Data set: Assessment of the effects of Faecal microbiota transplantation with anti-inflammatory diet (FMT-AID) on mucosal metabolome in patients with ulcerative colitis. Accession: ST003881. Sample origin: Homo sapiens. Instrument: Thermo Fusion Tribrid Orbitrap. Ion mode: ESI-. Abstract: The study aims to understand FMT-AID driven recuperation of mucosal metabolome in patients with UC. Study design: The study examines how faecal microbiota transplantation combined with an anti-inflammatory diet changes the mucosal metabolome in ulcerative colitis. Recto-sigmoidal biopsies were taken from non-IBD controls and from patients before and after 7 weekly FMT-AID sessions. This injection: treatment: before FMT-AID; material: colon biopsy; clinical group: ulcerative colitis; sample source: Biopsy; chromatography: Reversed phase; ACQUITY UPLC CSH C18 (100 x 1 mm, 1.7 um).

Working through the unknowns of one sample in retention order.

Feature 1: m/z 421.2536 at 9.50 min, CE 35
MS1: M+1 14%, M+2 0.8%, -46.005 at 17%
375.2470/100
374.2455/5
The ion is C22H34N3O5-. What was isolated is the M+1 isotope of that ion.

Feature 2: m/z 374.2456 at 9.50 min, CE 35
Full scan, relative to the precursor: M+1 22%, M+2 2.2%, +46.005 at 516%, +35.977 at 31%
374.2438/100 (precursor)
316.1656/1 (C17H22N3O3- (C4H10 lost))
290.1864/2 (C16H24N3O2- (C5H8O lost))
289.1786/1 (C18H25O3- (C3H7N3 lost))
232.1083/3 (C12H14N3O2- (C9H18O lost))
Tentatively CC(C)(C)C(=O)Nc1cc(NC(=O)C(C)(C)C)cc(NC(=O)C(C)(C)C)c1 (C21H33N3O3, [M-H]-). (p = 0.65).
Structure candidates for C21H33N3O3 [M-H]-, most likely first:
  CC(C)(C)C(=O)Nc1cc(NC(=O)C(C)(C)C)cc(NC(=O)C(C)(C)C)c1, p=0.65
  CC(C)(C)C(=O)Nc1ccc(NC(=O)C(C)(C)C)c(NC(=O)C(C)(C)C)c1, p=0.03
  not listed, p=0.32

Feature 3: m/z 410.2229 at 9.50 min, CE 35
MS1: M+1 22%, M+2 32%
410.2253/9
374.2431/100 (C21H32N3O3- (HCl lost))
152.9945/6
145.1839/4
113.9176/4
Best ion formula, uncertain: C21H33ClN3O3-. A better scan would help confirm this. (p = 0.75)

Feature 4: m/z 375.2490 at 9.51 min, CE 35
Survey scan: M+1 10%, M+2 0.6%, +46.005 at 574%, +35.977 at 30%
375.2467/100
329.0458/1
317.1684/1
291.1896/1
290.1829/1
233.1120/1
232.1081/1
Best ion formula, uncertain: C21H32N3O3-. What was isolated is the M+1 isotope of that ion.

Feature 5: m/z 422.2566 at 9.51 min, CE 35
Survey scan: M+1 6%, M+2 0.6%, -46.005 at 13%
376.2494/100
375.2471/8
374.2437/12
Best ion formula, uncertain: C22H34N3O5-. What was isolated is the M+2 isotope of that ion.

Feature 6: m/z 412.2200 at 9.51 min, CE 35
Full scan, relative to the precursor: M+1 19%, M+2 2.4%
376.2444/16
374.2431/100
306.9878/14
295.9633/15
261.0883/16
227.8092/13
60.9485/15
Best ion formula, uncertain: C21H33ClN3O3-. What was isolated is the M+2 isotope of that ion. (p = 0.68)

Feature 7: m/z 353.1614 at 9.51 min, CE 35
353.1595/16 (precursor)
335.2225/11
317.2109/44
273.2212/10
235.1329/22 (C14H19O3- (C4H6O4 lost))
223.1329/4 (C13H19O3- (C5H6O4 lost))
209.1175/18 (C12H17O3- (C6H8O4 lost))
197.1178/4 (C11H17O3- (C7H8O4 lost))
191.1432/6 (C13H19O- (C5H6O6 lost))
177.1276/76 (C12H17O- (C6H8O6 lost))
167.1069/100 (C10H15O2- (C8H10O5 lost))
149.0965/7 (C10H13O-)
139.1120/4 (C9H15O-)
113.0967/5 (C7H13O-)
113.0238/24 (C5H5O3-)
99.0082/8 (C4H3O3-)
96.9595/9
95.0132/6 (C5H3O2-)
87.0082/6 (C3H3O3-)
85.0289/56 (C4H5O2-)
75.0082/4 (C2H3O3-)
71.0133/5 (C3H3O2-)
[M-H]- of C18H26O7; a weak lead is Propofol .beta.-Glucuronide, CC(C)c1cccc(C(C)C)c1OC1OC(C(=O)O)C(O)C(O)C1O or something close to it. (p = 0.51) The spectrum may be mixed.
Structure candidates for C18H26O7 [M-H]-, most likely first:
  Propofol .beta.-Glucuronide, CC(C)c1cccc(C(C)C)c1OC1OC(C(=O)O)C(O)C(O)C1O, p=0.39
  not listed, p=0.61

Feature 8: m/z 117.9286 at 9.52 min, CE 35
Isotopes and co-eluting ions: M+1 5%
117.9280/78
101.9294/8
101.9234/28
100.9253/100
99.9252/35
Likely inorganic or metal-containing ion. A better scan would help confirm this. (p = 0.78)

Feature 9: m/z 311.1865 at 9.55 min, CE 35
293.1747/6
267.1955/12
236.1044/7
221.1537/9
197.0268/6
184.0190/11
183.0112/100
The ion is C17H27O5-. Another ion of the same compound would help confirm this. The spectrum may be mixed.

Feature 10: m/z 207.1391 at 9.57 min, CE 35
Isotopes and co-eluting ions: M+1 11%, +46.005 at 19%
207.1381/100 (precursor)
191.1066/2 (C12H15O2- (CH4 lost))
163.1120/9 (C11H15O- (C2H4O lost))
161.0447/3
152.0837/2 (C9H12O2-•)
151.0758/1 (C9H11O2- (C4H8 lost))
143.0494/3
135.0285/2
127.1493/1
71.0509/1
56.9224/1
51.9224/1
Best ion formula, uncertain: C13H19O2-. (p = 0.85)

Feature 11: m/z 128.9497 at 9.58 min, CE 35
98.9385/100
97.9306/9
Likely inorganic or metal-containing ion. A better scan would help confirm this. (p = 0.78) The spectrum may be mixed.

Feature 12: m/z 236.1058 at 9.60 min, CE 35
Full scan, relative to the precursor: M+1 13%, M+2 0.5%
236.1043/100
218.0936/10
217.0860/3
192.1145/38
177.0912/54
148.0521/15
Neutral losses: H2O to 218.0936, CO2 to 192.1145. Candidate ion formulas, none certain: C9H19NO4P- 0.16.

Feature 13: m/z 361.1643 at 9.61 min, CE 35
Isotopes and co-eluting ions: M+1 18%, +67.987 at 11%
361.1616/13 (precursor)
293.1746/42 (C17H25O4- (CHNaO2 lost))
236.1043/96 (C13H16O4-•)
221.1536/100 (C14H21O2- (C4H5NaO4 lost))
220.1459/27 (C14H20O2-•)
192.1145/6
Tentatively CC(C)(C)C1=CC(O)(CCC(=O)O)C=C(C(C)(C)C)C1=O (C17H26O4, [M-H+HCOONa]-). Another ion of the same compound would help confirm this. (p = 0.64)

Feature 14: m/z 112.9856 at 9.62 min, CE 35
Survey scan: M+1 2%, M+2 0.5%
112.9848/15 (precursor)
95.6931/7
84.9901/13 (CF3O- (CO lost))
81.2488/5
70.1434/5
68.9952/100 (CF3- (CO2 lost))
64.6013/6
55.7096/5
52.5893/6
Likely Trifluoroacetic acid, O=C(O)C(F)(F)F (C2HF3O2, [M-H]-). (p = 0.81).
Structure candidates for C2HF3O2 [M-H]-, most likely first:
  Trifluoroacetic acid, O=C(O)C(F)(F)F, p=0.81
  not listed, p=0.19

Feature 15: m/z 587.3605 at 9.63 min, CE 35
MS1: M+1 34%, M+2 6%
293.1746/93 (C17H25O4-)
236.1043/100 (C13H16O4-•)
221.1537/86 (C14H21O2-)
220.1459/22 (C14H20O2-•)
Best ion formula, uncertain: C34H51O8-. (p = 0.64)
